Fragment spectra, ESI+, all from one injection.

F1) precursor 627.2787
627.2771[100] (C32H44NaO11+ precursor) / 525.2346[15] / 525.2068[74] (C27H34NaO9+) / 333.1318[38] / 332.2155[6]
332.2004[12] / 278.2506[16] / 215.0684[56] (C11H12NaO3+) / 209.0918[7] / 209.0791[5] (C9H14NaO4+)
193.0861[35] (C11H13O3+) / 191.0748[13] / 184.0523[22] / 176.0423[11] / 161.0598[42] (C10H9O2+)
133.0618[23] (C7H10NaO+) / 115.0563[7] / 105.0694[5] (C8H9+) / 103.0544[12] (C8H7+)
Annotation?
[M+Na]+ of C32H44O11; best candidate, uncertain: COc1cc(C(O)C(COC(=O)CC(C)C)Oc2c(OC)cc(C=CCOC(=O)CC(C)C)cc2OC)cc(OC)c1O. It comes off at 6.5 min.
Candidates for C32H44O11 [M+Na]+, with the chance of each: COc1cc(C(O)C(COC(=O)CC(C)C)Oc2c(OC)cc(C=CCOC(=O)CC(C)C)cc2OC)cc(OC)c1O, p=0.51; none of these, p=0.49

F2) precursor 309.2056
259.1702[48] (C17H23O2+) / 241.1610[11] (C17H21O+) / 221.1180[3] / 217.1643[30] / 189.1277[100] (C13H17O+)
171.0807[9] / 161.0958[9] (C11H13O+) / 149.0947[8] / 147.0821[12] (C10H11O+) / 131.0855[10] (C10H11+)
128.0620[4] / 119.0849[29] (C9H11+) / 109.1054[5] / 97.0646[4] (C6H9O+) / 93.0758[7]
91.0577[12] / 79.0558[4] (C6H7+) / 71.0504[8] (C4H7O+) / 69.0709[8] (C5H9+) / 67.0574[4]
Annotation?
Ion C18H29O4+, likely [M+H]+ of C18H28O4; structure open. This scan alone may not settle the call. It comes off at 6.6 min.

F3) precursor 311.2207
293.2107[100] (C18H29O3+) / 248.1987[16] / 191.1359[6] / 135.0770[7] / 121.0694[11]
119.0850[6] (C9H11+) / 107.0871[12] (C8H11+) / 97.0967[10] / 85.0697[5] / 83.0940[4]
81.0704[11] (C6H9+) / 79.0574[3] / 71.0898[4] / 67.0544[9] (C5H7+) / 55.0192[6] (C3H3O+)
43.0590[6]
Annotation?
Ion C18H31O4+, likely [M+H]+ of C18H30O4; structure open. It comes off at 6.6 min.

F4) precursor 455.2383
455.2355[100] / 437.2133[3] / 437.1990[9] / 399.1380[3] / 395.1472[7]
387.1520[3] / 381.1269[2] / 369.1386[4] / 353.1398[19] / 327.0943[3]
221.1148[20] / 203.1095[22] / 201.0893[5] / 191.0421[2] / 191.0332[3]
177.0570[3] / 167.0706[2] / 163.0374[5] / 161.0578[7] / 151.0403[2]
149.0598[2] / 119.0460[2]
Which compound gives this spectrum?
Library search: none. Formula: undetermined. It comes off at 6.6 min.

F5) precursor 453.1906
379.1178[100] (C22H19O6+) / 361.1040[11] / 347.0958[9] / 319.1125[4] (C24H15O+) / 243.0655[16] (C14H11O4+)
235.0988[7] (C13H15O4+) / 229.0740[7] / 219.0302[3] / 217.0826[5] / 203.1034[10]
183.1211[3] / 163.0376[10] (C9H7O3+) / 149.0589[13] (C9H9O2+) / 119.0496[9] (C8H7O+) / 80.0531[6]
Annotation?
Ion C26H29O7+, likely [M+H]+ of C26H28O7; structure open. It comes off at 6.6 min.

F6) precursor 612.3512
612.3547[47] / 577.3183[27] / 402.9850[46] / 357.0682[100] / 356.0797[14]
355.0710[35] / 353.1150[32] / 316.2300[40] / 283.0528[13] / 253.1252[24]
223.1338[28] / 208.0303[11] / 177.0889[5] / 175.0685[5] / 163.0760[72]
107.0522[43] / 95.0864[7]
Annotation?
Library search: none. Formula: undetermined. Neutral losses: H2O + NH3 to 577.3183. Fragments with one fitting formula: 95.0864 C7H11+. It comes off at 6.6 min.

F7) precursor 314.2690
296.2611[40] (C18H34NO2+) / 279.2283[100] / 261.2249[47] / 261.2133[24] / 251.2356[74] (C17H31O+)
243.2127[32] (C18H27+) / 183.1349[36] / 177.1604[23] / 155.1435[78] (C10H19O+) / 147.1179[25] (C11H15+)
121.1008[47] (C9H13+) / 109.1024[34] (C8H13+) / 107.0878[30] / 95.0864[67] (C7H11+) / 93.0684[34]
83.0861[35] (C6H11+) / 81.0697[55] (C6H9+) / 79.0557[36] (C6H7+) / 71.0881[31] / 69.0726[27]
67.0568[29] / 57.0712[37] (C4H9+)
Best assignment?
Composition C18H36NO3+; not identified further. It comes off at 6.6 min.

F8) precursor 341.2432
323.2752[29] / 295.0601[28] / 277.2290[27] (C17H29N2O+) / 151.1117[100] (C10H15O+) / 147.1184[30] (C11H15+)
123.1228[12] / 121.1078[24] / 114.0924[26] (C6H12NO+) / 109.0997[40] / 107.0834[45]
105.0714[17] (C8H9+) / 95.0878[21] / 93.0706[55] (C7H9+) / 91.0533[21] (C7H7+) / 89.0600[15]
85.0659[10] (C5H9O+) / 81.0724[54] / 79.0559[29] (C6H7+) / 77.0388[33] (C6H5+) / 71.0859[9] (C5H11+)
67.0564[22] / 46.0658[28] (C2H8N+)
Annotation?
Ion formula probably C18H33N2O4+. This scan alone may not settle the call. It comes off at 6.6 min.

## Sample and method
Source given for the study: unidentified soil organisms
Acquired on: TripleTOF 5600
Method: positive mode, TripleTOF 5600
Material: soil
Study: Nitrogen deposition soil samples
